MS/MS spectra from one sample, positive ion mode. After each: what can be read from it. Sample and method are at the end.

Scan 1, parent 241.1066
65.0388 300 C5H5+
79.0531 565 C6H7+
91.0535 999 C7H7+
93.0692 435 C7H9+
105.0672 440
109.0631 356 C7H9O+
117.0685 381 C9H9+
119.0828 309
131.0864 401
140.0483 532
Which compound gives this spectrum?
Likely formula C12H16O5 ([M+H]+, ion C12H17O5+). Estimated probability 0.76. Elutes at 2.2 min.

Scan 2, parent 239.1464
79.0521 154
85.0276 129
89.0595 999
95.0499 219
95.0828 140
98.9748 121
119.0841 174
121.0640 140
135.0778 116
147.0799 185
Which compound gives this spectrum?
Ranked ion formulas (unconfirmed): C10H23O6+ (score 0.17, explains 42%). By mass alone: 95.0499 C6H7O+, 89.0595 C4H9O2+. Commonly read as 89.0595 (polyethylene glycol unit), though other structures fit. Elutes at 2.0 min.

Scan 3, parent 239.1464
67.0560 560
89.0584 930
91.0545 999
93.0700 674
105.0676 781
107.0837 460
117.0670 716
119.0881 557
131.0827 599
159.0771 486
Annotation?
By mass alone: 93.0700 C7H9+, 91.0545 C7H7+, 89.0584 C4H9O2+. Commonly read as 91.0545 (benzyl or tropylium), 89.0584 (polyethylene glycol unit), though other structures fit. Elutes at 2.1 min.

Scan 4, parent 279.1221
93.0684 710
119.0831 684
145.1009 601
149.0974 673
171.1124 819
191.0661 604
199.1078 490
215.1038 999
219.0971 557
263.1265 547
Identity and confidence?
Likely formula C15H18O5 ([M+H]+, ion C15H19O5+). Elutes at 2.2 min.

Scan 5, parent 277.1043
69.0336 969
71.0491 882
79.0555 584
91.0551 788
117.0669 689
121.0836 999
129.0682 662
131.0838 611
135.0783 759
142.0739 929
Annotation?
Ion formula probably C15H17O5+. This scan alone may not settle the call. Some main peaks are unassigned, so the spectrum may be mixed. Elutes at 2.1 min.

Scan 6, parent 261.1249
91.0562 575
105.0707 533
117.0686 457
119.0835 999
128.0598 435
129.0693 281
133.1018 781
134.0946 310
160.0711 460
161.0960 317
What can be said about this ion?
Not annotated. Elutes at 2.0 min.

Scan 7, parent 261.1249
119.0843 206 C9H11+
129.0633 148
133.0987 261
161.0928 290 C6H13N2O3+
165.0901 216 C10H13O2+ (CH8N2OS lost)
169.0990 149
179.1056 558 C11H15O2+ (H6N2OS lost)
189.0869 120
207.0981 328
261.1263 999 C11H21N2O3S+ precursor
Best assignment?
Ion formula probably C11H21N2O3S+. This spectrum alone may not be enough to confirm it. Estimated probability 0.50. Elutes at 2.0 min.

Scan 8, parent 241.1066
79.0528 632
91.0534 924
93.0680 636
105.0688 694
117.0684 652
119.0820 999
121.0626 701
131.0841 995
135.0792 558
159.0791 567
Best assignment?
No annotation. Elutes at 2.1 min.

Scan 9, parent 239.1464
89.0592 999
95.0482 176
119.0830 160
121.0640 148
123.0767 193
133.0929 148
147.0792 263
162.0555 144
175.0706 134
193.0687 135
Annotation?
By mass alone: 89.0592 C4H9O2+. Commonly read as 89.0592 (polyethylene glycol unit), though other structures fit. Elutes at 2.2 min.

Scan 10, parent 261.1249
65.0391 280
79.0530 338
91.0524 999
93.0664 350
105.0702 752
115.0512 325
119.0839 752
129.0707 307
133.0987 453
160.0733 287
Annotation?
Ranked ion formulas (unconfirmed): C11H21N2O3S+ (score 0.31, explains 81%). By mass alone: 105.0702 C8H9+, 65.0391 C5H5+. Elutes at 2.1 min.

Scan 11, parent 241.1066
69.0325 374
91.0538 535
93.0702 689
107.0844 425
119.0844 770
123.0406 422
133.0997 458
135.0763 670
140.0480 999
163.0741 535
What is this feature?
Ion formula probably C12H17O5+. Elutes at 2.2 min.

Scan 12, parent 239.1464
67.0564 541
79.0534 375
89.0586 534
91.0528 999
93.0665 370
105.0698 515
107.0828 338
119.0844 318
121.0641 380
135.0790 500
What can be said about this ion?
By mass alone: 105.0698 C8H9+, 89.0586 C4H9O2+. Commonly read as 89.0586 (polyethylene glycol unit), though other structures fit. Elutes at 2.1 min.

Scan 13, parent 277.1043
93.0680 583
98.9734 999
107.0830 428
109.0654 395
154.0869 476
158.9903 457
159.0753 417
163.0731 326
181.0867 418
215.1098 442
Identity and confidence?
Ion formula probably C15H17O5+. This scan alone may not settle the call. Some main peaks are unassigned, so the spectrum may be mixed. Elutes at 2.0 min.

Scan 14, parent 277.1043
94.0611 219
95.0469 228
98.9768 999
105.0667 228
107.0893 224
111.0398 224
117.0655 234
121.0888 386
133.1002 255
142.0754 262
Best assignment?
Ion formula probably C15H17O5+. This scan alone may not settle the call. Some main peaks are unassigned, so the spectrum may be mixed. Elutes at 2.0 min.

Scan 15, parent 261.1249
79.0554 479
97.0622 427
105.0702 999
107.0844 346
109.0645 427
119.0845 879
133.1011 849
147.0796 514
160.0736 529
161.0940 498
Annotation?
Ranked ion formulas (unconfirmed): C11H21N2O3S+ (score 0.44, explains 77%). By mass alone: 105.0702 C8H9+. Elutes at 2.2 min.

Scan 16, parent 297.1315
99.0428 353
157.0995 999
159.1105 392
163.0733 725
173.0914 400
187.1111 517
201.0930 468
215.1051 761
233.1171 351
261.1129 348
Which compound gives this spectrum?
Ion formula probably C15H21O6+. Elutes at 2.2 min.

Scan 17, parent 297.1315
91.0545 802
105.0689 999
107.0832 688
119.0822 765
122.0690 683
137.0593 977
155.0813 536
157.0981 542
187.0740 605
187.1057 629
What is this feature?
Likely formula C15H20O6 ([M+H]+, ion C15H21O6+). Some main peaks are unassigned, so the spectrum may be mixed. Elutes at 2.1 min.

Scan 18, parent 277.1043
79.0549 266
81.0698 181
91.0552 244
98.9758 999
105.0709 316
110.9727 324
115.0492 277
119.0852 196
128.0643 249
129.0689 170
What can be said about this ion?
Ion formula probably C15H17O5+. This scan alone may not settle the call. Some main peaks are unassigned, so the spectrum may be mixed. Elutes at 2.0 min.

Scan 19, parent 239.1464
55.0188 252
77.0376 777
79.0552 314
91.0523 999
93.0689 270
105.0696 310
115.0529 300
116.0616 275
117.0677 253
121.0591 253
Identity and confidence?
By mass alone: 105.0696 C8H9+, 79.0552 C6H7+, 55.0188 C3H3O+. Elutes at 2.2 min.

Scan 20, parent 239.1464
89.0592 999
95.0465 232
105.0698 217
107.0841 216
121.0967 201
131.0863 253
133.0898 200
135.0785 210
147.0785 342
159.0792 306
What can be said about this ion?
By mass alone: 105.0698 C8H9+, 89.0592 C4H9O2+. Commonly read as 89.0592 (polyethylene glycol unit), though other structures fit. Elutes at 2.1 min.

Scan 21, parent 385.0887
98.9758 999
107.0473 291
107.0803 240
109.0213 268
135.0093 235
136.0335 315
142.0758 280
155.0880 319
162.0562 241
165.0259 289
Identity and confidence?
Ranked ion formulas (unconfirmed): C18H17ClF3N2O2+ (score 0.24, explains 83%). Elutes at 1.9 min.

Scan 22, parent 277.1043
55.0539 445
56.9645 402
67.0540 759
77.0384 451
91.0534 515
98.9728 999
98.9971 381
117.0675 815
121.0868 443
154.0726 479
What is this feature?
Ion formula probably C15H17O5+. Some main peaks are unassigned, so the spectrum may be mixed. Elutes at 2.0 min.

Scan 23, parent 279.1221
55.0169 623 C3H3O+
55.0534 667 C4H7+
91.0517 761
95.0852 504 C7H11+
105.0698 999 C8H9+
118.0656 416
131.0835 961
137.0586 535 C8H9O2+
142.0762 495
143.0836 430 C11H11+
Annotation?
Likely formula C15H18O5 ([M+H]+, ion C15H19O5+). Estimated probability 0.81. Elutes at 2.2 min.
Possible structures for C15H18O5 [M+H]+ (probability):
  Artecanin, C=C1C(=O)OC2C1CCC(C)(O)C13OC1C1OC1(C)C23: 35%
  C=C1C(=O)OC2C1CCC1(C)C(=O)C(O)C3OC3(C)C21: 4%
  Coriamyrtin, C=C(C)C1C2CC3(C)C4(CO4)C4OC4C3(O)C1C(=O)O2: 3%
  not listed: 58%

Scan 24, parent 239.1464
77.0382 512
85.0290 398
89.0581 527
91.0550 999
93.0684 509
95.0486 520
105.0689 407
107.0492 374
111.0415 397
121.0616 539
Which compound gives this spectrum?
By mass alone: 89.0581 C4H9O2+, 77.0382 C6H5+. Commonly read as 89.0581 (polyethylene glycol unit), though other structures fit. Elutes at 2.0 min.

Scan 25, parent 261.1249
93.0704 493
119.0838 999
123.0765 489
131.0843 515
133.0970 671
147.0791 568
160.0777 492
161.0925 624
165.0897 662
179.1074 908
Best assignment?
Ranked ion formulas (unconfirmed): C11H21N2O3S+ (score 0.62, explains 83%). The first would be C11H20N2O3S as [M+H]+. Under C11H21N2O3S+: fragment formulas: 179.1074 C11H15O2+, 165.0897 C10H13O2+, 161.0925 C6H13N2O3+, 160.0777 C7H14NOS+, 147.0791 C10H11O+, 123.0765 C3H11N2O3+, 119.0838 C9H11+, 93.0704 C7H9+. Elutes at 2.2 min.

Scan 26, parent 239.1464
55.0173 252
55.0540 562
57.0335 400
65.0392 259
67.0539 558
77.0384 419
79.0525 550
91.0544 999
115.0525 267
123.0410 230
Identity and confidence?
Ranked ion formulas (unconfirmed): C10H23O6+ (score 0.21, explains 60%); C14H23OS+ (score 0.11, explains 56%). By mass alone: 91.0544 C7H7+, 77.0384 C6H5+, 67.0539 C5H7+, 65.0392 C5H5+, 57.0335 C3H5O+, 55.0540 C4H7+, 55.0173 C3H3O+. Commonly read as 91.0544 (benzyl or tropylium), though other structures fit. Elutes at 2.0 min.

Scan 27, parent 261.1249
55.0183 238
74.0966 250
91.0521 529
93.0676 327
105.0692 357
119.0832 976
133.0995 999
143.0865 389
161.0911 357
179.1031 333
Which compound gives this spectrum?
By mass alone: 74.0966 C4H12N+, 55.0183 C3H3O+. Elutes at 2.0 min.

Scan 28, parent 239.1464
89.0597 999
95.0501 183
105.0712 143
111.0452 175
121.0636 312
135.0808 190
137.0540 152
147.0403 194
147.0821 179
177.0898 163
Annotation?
Ranked ion formulas (unconfirmed): C10H23O6+ (score 0.10, explains 38%). By mass alone: 95.0501 C6H7O+. Elutes at 2.0 min.

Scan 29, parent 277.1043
55.0190 665 C3H3O+
55.0542 939 C4H7+
77.0375 726 C6H5+
79.0551 929 C6H7+
91.0553 958 C7H7+
93.0712 847
105.0690 681 C8H9+
119.0822 606
121.0852 999
141.0640 808
What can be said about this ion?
Ion formula probably C15H17O5+. Estimated probability 0.89. Elutes at 2.1 min.

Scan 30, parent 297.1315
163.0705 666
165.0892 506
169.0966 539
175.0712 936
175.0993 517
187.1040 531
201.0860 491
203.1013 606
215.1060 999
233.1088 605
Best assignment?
Ion formula C15H21O6+; adduct and structure open. This scan alone may not settle the call. Some main peaks are unassigned, so the spectrum may be mixed. Elutes at 2.1 min.

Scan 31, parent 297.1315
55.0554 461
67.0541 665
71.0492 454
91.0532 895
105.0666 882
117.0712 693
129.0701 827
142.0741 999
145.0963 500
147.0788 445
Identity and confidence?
Likely formula C15H20O6 ([M+H]+, ion C15H21O6+). Elutes at 2.2 min.

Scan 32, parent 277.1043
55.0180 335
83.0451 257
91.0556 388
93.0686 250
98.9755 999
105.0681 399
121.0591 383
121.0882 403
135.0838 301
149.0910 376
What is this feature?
By mass alone: 55.0180 C3H3O+. Elutes at 2.0 min.

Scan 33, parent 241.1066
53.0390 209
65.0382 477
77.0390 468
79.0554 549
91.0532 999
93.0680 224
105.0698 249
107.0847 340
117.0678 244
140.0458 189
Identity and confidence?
Ranked ion formulas (unconfirmed): C13H13N4O+ (score 0.32, explains 72%). Losses from the precursor: C6H10O5 to 79.0554. By mass alone: 105.0698 C8H9+, 79.0554 C6H7+, 77.0390 C6H5+, 65.0382 C5H5+, 53.0390 C4H5+. Elutes at 2.2 min.

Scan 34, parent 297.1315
79.0532 763 C6H7+
105.0697 999 C8H9+
117.0687 881 C9H9+
129.0694 747
131.0839 906
133.0982 642
137.0572 913
147.0788 646 C10H11O+
159.0759 712
169.0970 721
Annotation?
Likely formula C15H20O6 ([M+H]+, ion C15H21O6+). Estimated probability 0.79. Elutes at 2.2 min.

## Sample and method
Source: Sarcandra hainanensis
Mass spectrometer: 6520B Q-TOF LC/MS
Preparation in this study: Plant extract analysed by UPLC-MS/MS on an Agilent 6520B Q-TOF in positive mode, with separate acquisitions for precursor ranges 200-400, 400-600 and 600-1000.
Sample metadata: material: plant extract
Data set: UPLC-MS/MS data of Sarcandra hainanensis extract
